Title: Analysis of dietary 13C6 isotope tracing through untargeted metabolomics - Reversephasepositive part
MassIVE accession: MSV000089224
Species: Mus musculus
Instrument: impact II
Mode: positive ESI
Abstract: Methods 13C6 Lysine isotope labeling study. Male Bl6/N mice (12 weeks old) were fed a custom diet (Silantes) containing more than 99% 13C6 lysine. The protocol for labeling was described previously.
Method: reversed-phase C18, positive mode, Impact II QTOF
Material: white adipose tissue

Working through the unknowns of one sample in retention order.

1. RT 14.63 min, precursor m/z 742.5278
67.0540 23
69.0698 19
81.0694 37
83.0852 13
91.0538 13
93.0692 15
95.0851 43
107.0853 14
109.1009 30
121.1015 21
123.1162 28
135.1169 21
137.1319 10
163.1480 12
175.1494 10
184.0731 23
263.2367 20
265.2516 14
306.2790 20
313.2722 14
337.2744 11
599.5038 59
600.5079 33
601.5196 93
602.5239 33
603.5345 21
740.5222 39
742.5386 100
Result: A weak lead: PE 36:4, C41H74NO8P, [M+H]+. What was isolated is the M+2 isotope of that ion.

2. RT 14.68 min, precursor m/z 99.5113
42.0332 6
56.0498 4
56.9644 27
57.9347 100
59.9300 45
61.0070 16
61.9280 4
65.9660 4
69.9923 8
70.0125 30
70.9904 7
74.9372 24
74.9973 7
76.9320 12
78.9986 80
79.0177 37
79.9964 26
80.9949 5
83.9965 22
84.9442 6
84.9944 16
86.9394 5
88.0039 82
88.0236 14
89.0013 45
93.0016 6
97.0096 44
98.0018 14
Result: Not annotated.

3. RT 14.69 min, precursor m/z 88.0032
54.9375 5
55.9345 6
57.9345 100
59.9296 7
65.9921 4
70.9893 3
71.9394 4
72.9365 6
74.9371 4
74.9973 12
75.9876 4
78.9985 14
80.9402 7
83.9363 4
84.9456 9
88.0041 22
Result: Reads as inorganic or metal-containing ion.

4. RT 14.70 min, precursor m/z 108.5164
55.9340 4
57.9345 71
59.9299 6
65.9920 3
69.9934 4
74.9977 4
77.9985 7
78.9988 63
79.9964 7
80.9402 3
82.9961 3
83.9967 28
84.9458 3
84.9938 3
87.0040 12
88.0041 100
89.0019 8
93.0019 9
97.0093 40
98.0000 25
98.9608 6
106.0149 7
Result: Reads as inorganic or metal-containing ion. This scan alone may not settle the call.

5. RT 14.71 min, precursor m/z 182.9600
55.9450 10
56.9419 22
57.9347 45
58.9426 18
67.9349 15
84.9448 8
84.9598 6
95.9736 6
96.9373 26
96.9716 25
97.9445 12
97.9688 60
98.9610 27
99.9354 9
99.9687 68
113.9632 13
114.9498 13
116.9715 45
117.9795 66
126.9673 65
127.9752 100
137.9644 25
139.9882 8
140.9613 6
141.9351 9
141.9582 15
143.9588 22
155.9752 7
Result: Reads as inorganic or metal-containing ion.

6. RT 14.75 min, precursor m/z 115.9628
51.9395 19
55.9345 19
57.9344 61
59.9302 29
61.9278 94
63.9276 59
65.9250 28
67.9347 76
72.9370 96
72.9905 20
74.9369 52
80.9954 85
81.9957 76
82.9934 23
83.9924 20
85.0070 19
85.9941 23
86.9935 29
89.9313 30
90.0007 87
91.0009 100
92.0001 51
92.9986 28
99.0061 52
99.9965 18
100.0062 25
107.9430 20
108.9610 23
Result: No confident match or formula.

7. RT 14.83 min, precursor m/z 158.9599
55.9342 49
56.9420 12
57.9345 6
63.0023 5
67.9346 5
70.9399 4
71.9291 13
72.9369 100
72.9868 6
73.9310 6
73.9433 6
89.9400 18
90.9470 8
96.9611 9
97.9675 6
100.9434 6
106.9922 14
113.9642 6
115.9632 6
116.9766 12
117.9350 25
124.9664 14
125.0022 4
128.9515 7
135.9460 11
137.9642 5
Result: Reads as inorganic or metal-containing ion.

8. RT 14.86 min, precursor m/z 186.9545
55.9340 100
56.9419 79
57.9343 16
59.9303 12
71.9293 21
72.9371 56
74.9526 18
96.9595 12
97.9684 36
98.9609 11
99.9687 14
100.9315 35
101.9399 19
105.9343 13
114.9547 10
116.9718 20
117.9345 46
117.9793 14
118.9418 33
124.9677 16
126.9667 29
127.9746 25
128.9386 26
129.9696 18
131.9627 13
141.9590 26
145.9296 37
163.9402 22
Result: Reads as inorganic or metal-containing ion.

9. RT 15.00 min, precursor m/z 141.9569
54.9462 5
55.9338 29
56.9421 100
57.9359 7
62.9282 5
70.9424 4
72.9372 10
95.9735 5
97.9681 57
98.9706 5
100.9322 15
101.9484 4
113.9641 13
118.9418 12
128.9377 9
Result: Reads as inorganic or metal-containing ion.

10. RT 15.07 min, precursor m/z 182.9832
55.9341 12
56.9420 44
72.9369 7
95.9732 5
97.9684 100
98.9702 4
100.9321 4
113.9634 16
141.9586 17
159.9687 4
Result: Reads as inorganic or metal-containing ion.

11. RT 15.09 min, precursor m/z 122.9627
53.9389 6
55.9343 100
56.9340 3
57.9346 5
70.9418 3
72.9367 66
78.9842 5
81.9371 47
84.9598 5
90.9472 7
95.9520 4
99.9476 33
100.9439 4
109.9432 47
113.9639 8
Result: Reads as inorganic or metal-containing ion.

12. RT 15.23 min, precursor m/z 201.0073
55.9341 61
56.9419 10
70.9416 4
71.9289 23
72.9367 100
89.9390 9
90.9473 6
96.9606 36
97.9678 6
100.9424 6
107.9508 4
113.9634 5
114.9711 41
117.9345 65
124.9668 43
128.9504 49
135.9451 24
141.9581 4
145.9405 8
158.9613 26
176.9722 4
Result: Reads as inorganic or metal-containing ion.

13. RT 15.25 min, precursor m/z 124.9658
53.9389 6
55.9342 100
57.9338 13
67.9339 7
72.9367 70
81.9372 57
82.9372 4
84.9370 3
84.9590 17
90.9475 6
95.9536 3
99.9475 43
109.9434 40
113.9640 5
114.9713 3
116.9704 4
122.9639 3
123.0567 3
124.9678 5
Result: Reads as inorganic or metal-containing ion.

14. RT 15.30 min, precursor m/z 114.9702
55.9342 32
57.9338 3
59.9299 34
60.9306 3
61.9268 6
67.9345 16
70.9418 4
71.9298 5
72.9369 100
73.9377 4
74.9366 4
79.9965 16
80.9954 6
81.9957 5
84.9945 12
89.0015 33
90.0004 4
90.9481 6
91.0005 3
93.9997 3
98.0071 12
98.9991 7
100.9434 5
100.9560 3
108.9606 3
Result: Reads as inorganic or metal-containing ion.

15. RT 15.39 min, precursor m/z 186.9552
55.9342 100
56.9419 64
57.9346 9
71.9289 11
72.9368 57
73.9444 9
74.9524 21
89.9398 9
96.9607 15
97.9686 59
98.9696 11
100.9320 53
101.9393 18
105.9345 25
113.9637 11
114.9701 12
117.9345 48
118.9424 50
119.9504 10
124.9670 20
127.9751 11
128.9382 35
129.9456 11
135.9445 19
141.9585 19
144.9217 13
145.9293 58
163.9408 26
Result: Reads as inorganic or metal-containing ion.

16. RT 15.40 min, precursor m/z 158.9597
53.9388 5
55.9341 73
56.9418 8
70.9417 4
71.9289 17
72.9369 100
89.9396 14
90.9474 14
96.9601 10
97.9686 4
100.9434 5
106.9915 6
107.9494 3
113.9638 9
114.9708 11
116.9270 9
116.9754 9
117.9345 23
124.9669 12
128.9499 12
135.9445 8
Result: Reads as inorganic or metal-containing ion.

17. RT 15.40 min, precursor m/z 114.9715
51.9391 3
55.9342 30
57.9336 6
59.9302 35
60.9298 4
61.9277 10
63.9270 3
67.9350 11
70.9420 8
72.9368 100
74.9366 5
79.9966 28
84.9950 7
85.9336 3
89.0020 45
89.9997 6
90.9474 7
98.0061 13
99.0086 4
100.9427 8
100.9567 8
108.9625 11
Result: Reads as inorganic or metal-containing ion.

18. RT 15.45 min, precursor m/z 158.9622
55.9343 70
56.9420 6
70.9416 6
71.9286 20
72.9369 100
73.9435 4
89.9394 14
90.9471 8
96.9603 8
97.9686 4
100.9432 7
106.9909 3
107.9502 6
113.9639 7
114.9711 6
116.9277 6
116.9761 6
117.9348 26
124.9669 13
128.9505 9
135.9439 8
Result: Reads as inorganic or metal-containing ion.

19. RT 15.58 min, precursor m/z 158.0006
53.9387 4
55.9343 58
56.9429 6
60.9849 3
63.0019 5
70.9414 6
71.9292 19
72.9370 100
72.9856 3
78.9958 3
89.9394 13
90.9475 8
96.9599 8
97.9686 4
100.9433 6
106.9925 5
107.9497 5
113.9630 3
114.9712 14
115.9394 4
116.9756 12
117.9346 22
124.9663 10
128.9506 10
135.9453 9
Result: Reads as inorganic or metal-containing ion.
